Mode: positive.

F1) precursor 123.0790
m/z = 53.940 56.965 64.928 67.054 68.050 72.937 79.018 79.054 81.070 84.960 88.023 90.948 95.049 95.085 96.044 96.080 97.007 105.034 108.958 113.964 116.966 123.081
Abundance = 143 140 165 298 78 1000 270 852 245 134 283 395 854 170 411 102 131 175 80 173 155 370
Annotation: Neutral losses: CO to 95.085. Tentative composition C8H11O+. Retention time: 2 s.

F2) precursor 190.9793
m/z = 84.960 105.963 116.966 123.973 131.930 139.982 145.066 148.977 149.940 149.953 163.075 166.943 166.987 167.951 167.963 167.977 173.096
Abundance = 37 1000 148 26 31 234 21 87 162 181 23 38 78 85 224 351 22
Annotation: Likely inorganic or metal-containing ion. Retention time: 15 s.

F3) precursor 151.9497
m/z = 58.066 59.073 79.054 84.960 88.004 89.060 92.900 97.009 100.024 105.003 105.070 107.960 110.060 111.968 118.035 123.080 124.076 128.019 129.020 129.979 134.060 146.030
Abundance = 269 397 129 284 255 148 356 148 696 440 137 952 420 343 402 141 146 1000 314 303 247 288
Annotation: Neutral losses: CO2 to 107.960. Retention time: 15 s.

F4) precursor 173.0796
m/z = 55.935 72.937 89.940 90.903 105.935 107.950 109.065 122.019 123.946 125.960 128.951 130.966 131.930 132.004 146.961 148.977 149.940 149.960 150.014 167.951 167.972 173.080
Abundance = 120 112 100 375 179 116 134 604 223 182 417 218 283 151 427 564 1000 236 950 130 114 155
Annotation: Neutral losses: CH2O2 + H2O to 109.065. Retention time: 22 s.

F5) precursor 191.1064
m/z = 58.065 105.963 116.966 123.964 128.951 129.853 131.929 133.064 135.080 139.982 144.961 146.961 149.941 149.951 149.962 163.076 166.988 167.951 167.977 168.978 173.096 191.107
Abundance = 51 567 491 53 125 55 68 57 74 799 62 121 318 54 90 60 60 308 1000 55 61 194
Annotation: Tentative composition C12H15O2+. Much of the strong signal is not assigned to this ion. Retention time: 24 s.

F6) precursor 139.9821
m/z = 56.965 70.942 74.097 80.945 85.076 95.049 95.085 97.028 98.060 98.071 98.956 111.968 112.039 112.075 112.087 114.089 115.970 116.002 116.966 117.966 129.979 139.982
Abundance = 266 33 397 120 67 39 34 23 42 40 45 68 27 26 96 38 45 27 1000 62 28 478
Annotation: Likely inorganic or metal-containing ion. Retention time: 39 s.

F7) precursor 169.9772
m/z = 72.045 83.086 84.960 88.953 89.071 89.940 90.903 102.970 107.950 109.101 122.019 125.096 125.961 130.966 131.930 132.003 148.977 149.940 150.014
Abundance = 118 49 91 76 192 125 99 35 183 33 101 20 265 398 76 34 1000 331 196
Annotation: Likely inorganic or metal-containing ion. Retention time: 50 s.

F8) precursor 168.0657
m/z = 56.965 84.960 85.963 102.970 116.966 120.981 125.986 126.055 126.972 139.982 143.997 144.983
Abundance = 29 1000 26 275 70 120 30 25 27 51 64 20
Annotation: Reads as calcium adduct ion (CaC2H14N3O3+). Retention time: 59 s.

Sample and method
MS platform: Q Exactive
Sample: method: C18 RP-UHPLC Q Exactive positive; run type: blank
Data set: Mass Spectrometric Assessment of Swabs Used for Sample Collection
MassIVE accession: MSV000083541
